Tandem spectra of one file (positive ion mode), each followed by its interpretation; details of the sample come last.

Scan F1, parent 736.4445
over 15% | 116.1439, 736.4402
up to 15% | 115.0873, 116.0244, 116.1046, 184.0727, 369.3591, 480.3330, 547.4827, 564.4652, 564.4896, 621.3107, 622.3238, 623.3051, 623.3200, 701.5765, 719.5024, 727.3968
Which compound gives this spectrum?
Fragments with one fitting formula: 116.1439 C7H18N+, 115.0873 C5H11N2O+. Observed at 4.8 min.

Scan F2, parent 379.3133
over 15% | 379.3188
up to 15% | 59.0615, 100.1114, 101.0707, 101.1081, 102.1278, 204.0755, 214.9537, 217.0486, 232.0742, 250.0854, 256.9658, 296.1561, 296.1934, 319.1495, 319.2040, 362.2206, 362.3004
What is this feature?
Fragments with one fitting formula: 102.1278 C6H16N+, 101.1081 C5H13N2+, 101.0707 C4H9N2O+. Observed at 4.9 min.

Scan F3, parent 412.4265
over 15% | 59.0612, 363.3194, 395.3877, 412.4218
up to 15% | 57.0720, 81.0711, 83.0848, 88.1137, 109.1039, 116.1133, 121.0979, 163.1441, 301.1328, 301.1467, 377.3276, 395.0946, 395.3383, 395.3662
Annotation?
Fragments with one fitting formula: 83.0848 C6H11+, 59.0612 C2H7N2+. Observed at 5.0 min.

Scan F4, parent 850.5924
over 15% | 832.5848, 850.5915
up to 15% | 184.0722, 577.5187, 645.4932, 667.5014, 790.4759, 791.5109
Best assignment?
Likely the lipid PC 40:6;O (C48H84NO9P, [M+H]+). Observed at 5.3 min.

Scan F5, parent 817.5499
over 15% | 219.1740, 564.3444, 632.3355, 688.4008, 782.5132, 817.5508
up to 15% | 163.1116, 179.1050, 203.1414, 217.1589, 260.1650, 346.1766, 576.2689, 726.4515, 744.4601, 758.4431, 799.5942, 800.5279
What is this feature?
Ion C48H73N4O7+, likely [M+NH4]+ of C48H69N3O7; structure open. Likely class: Benzene and substituted derivatives. Observed at 5.4 min.
Possible structures for C48H69N3O7 [M+NH4]+ (probability): CC(C)(C)c1cc(Cn2c(=O)n(Cc3cc(C(C)(C)C)c(O)c(C(C)(C)C)c3)c(=O)n(C(O)c3cc(C(C)(C)C)c(O)c(C(C)(C)C)c3)c2=O)cc(C(C)(C)C)c1O (in silico) (0.12); CC(C)(C)c1cc(Cn2c(=O)n(Cc3cc(C(C)(C)C)c(O)c(C(C)(C)C)c3)c(=O)n(Cc3cc(C(C)(C)C)c(O)c(C(C)(C)CO)c3)c2=O)cc(C(C)(C)C)c1O (in silico) (0.04); not listed (0.84)

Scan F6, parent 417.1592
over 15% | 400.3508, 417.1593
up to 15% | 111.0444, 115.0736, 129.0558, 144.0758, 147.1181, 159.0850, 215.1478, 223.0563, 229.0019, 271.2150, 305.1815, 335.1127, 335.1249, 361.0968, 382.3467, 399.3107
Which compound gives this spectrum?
Mass differences fit C4H8 to 361.0968. Fragments with one fitting formula: 144.0758 C5H10N3O2+, 111.0444 C6H7O2+. Observed at 5.4 min.

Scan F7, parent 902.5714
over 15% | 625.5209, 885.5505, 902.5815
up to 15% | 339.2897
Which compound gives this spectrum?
Tentative composition C47H85NO13P+. Likely class: Glycerophospholipids. Observed at 5.5 min.

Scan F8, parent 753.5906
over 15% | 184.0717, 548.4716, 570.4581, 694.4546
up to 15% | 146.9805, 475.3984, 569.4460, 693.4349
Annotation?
Tentative composition C43H82N2O6P+. Observed at 5.6 min.

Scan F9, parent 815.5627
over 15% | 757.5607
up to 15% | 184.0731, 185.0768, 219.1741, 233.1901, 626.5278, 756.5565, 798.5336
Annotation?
Tentative composition C44H81NO10P+. The selected precursor is its M+1 isotope peak. Observed at 5.6 min.

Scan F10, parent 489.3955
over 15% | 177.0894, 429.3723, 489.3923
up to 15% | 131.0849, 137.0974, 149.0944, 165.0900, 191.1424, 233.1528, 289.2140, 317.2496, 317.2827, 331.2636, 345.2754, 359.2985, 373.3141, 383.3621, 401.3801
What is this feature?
Mass differences fit C2H4O2 to 429.3723. Fragments with one fitting formula: 131.0849 C10H11+. Observed at 5.7 min.

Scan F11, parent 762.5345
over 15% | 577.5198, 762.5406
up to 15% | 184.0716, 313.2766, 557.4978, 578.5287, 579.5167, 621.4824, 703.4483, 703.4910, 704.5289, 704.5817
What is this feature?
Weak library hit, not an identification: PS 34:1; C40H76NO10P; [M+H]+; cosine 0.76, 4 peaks. Observed at 5.9 min.

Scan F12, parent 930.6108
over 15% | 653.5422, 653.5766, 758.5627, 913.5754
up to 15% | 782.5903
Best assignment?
Ion C49H89NO13P+, likely [M+NH4]+ of C49H85O13P; structure open. Likely class: Glycerophospholipids. Observed at 6.1 min.

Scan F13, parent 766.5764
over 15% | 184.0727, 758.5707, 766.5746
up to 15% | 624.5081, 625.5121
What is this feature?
Composition C44H81NO7P+; not identified further. Observed at 6.1 min.

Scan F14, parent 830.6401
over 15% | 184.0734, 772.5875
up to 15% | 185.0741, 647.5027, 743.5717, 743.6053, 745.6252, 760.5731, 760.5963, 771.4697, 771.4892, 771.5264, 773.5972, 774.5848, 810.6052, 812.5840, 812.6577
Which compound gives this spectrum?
Tentative composition C45H89N3O8P+. Another ion of the same compound would help confirm this. Observed at 6.5 min.

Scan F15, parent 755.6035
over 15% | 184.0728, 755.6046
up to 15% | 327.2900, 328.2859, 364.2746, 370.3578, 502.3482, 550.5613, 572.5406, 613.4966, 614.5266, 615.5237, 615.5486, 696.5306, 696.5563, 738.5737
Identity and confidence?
Tentative composition C41H85N2NaO6P+. Likely class: Sphingolipids. Another ion of the same compound would help confirm this. Observed at 6.7 min.

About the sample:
Run type: pooled QC
Method: QTOF positive mode
Dataset: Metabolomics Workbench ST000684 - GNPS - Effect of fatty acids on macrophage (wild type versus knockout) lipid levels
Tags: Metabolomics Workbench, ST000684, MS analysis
